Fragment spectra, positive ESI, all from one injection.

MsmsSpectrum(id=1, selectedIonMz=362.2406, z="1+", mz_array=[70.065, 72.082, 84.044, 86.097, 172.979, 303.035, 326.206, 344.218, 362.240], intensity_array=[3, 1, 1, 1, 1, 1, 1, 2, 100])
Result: Likely O=C1CCCCCNC(=O)CCCCCNC(=O)CCCCCN1 (C18H33N3O3, [M+Na]+). This ion alone may not settle the call. Observed at 221 s. Energy setting: 40.
Fragment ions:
70.065: C4H8N+
72.082: C4H10N+
84.044: C4H6NO+
86.097: C5H12N+
362.240: precursor

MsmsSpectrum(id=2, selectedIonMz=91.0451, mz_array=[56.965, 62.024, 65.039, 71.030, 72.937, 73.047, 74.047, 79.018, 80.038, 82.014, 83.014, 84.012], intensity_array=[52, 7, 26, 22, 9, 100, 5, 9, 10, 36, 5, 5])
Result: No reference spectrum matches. No confident formula. The spectrum may be mixed. Observed at 220 s. Energy setting: 40.

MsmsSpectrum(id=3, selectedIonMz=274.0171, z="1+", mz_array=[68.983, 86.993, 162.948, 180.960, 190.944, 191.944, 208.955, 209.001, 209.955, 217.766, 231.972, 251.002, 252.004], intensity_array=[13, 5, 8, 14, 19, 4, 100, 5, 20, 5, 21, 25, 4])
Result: Likely inorganic or metal-containing ion. Observed at 221 s. Energy setting: 40.

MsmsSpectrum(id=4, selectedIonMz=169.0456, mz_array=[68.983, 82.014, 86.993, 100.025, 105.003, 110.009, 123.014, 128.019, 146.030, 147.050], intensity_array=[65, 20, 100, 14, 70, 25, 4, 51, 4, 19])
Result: Reads as magnesium adduct ion (MgC5H9N2O3+). Observed at 220 s. Energy setting: 40.

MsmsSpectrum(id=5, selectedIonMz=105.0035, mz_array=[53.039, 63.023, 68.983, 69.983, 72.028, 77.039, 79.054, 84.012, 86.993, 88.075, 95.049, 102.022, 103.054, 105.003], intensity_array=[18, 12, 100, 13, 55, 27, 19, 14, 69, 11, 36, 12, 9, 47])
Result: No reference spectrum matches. No confident formula. Losses from the precursor: H2O to 86.993, 2 H2O to 68.983. Observed at 220 s. Energy setting: 40.

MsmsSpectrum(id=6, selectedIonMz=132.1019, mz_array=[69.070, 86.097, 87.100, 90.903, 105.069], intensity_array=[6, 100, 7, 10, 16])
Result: Likely formula C6H13NO2 ([M+H]+, ion C6H14NO2+). A better scan would help confirm this. Observed at 221 s. Energy setting: 40.
Structure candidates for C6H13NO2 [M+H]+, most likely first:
Leucine, CC(C)CC(N)C(=O)O, p=0.31
Norleucine, CCCCC(N)C(=O)O, p=0.10
Isoleucine, CCC(C)C(N)C(=O)O, p=0.03
not listed, p=0.56
Fragment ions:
69.070: C5H9+ (loss of CH5NO2)
86.097: C5H12N+ (loss of CH2O2)

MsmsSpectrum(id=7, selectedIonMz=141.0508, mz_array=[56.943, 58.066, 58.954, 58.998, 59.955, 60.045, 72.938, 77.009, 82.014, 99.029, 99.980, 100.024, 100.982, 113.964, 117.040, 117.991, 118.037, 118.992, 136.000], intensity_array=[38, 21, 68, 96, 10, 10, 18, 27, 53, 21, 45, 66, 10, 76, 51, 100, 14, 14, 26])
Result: Reads as magnesium adduct ion (MgC4H9N2O2+). The spectrum may be mixed. Observed at 220 s. Energy setting: 40.

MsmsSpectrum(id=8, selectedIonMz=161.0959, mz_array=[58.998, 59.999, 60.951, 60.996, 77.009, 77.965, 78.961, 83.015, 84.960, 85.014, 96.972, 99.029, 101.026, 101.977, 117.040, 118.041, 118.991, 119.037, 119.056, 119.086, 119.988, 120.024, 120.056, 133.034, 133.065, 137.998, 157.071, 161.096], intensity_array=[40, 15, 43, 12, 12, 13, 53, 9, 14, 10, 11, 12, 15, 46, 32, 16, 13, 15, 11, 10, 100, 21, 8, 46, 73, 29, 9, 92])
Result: Ion formula probably C11H13O+. Much of the strong signal is not assigned to this ion. Observed at 220 s. Energy setting: 40.

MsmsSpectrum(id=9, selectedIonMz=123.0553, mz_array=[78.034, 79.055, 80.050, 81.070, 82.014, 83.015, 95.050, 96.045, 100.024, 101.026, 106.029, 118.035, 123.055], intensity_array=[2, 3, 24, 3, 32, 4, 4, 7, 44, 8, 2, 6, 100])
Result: Ion formula probably C6H7N2O+. A better scan would help confirm this. The spectrum may be mixed. Observed at 220 s. Energy setting: 40.

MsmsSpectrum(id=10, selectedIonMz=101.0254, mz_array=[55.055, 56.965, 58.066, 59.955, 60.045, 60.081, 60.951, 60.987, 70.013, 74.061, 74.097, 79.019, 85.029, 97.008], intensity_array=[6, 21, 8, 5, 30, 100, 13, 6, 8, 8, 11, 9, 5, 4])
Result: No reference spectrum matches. No confident formula. Observed at 220 s. Energy setting: 40.

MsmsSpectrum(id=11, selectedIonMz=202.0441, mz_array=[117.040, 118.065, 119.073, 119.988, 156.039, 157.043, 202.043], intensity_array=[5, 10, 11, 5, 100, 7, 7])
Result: Ion formula C9H11ClNO2+; adduct and structure open. What was isolated is the M+2 isotope of that ion. Observed at 221 s. Energy setting: 40.

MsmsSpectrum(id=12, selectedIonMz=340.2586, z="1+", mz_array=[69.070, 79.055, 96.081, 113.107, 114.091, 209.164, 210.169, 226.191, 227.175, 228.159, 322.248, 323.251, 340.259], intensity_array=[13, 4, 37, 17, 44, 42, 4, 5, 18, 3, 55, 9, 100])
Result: Likely O=C1CCCCCNC(=O)CCCCCNC(=O)CCCCCN1 (C18H33N3O3, [M+H]+). Likely class: Lactams. Observed at 220 s. Energy setting: 40.
Structure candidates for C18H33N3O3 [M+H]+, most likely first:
O=C1CCCCCNC(=O)CCCCCNC(=O)CCCCCN1, p=0.75
not listed, p=0.25
Fragment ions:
69.070: C5H9+
79.055: C6H7+
96.081: C6H10N+
113.107: C6H13N2+
114.091: C6H12NO+
209.164: C12H21N2O+
226.191: C12H24N3O+
227.175: C12H23N2O2+
228.159: C12H22NO3+
322.248: C18H32N3O2+ (loss of H2O)
340.259: precursor

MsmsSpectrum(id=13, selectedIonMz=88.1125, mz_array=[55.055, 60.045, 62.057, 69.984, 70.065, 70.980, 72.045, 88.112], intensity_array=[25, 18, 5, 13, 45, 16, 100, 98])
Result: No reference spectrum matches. No confident formula. The spectrum may be mixed. Observed at 220 s. Energy setting: 40.

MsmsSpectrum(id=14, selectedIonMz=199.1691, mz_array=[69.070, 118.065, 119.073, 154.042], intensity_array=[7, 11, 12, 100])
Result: Ion formula probably C12H23O2+. This spectrum alone may not be enough to confirm it. Much of the strong signal is not assigned to this ion. Observed at 221 s. Energy setting: 40.

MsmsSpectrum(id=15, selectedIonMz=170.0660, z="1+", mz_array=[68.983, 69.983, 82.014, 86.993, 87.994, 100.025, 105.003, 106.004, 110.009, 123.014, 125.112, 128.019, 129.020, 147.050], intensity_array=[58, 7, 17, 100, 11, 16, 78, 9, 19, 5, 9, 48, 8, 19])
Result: Reads as magnesium adduct ion (MgC6H12NO3+). Observed at 221 s. Energy setting: 40.

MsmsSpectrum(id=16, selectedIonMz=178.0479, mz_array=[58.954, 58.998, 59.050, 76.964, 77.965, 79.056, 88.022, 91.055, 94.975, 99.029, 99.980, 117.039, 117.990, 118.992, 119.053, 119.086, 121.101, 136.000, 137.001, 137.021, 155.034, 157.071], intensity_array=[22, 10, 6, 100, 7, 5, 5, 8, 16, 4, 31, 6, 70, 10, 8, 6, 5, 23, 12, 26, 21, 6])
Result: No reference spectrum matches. No confident formula. Losses from the precursor: C3H6 to 136.000. Small ions: 59.050 C3H7O+. Observed at 221 s. Energy setting: 40.

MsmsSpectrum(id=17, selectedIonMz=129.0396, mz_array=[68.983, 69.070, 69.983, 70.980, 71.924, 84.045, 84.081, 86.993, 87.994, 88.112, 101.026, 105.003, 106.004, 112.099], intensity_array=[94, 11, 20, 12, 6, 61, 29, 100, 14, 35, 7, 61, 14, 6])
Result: Reads as magnesium adduct ion (MgC4H9O3+). The spectrum may be mixed. Observed at 220 s. Energy setting: 40.

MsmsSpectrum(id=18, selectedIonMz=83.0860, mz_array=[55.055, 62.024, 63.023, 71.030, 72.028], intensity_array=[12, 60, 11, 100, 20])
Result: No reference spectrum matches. No confident formula. Small ions: 55.055 C4H7+. The spectrum may be mixed. Observed at 221 s. Energy setting: 40.

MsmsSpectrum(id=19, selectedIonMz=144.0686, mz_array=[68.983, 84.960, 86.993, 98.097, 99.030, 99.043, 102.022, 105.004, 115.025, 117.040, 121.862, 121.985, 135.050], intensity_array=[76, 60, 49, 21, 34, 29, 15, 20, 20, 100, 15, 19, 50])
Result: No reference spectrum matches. No confident formula. Losses from the precursor: C3H6 to 102.022. Observed at 221 s. Energy setting: 40.

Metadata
Source: Homo sapiens
Acquired on: Thermo Q Exactive HF-X Orbitrap
Method: positive ion mode
Genotype: non-targeting control shRNA
Material: gastric cancer cells
Strain: SNU-668 Erastin-resistant
Run details: chromatography: Reversed phase; ACQUITY UPLC HSS T3 (100 x 2.1 mm, 1.8 µm); treatment: Control
Study: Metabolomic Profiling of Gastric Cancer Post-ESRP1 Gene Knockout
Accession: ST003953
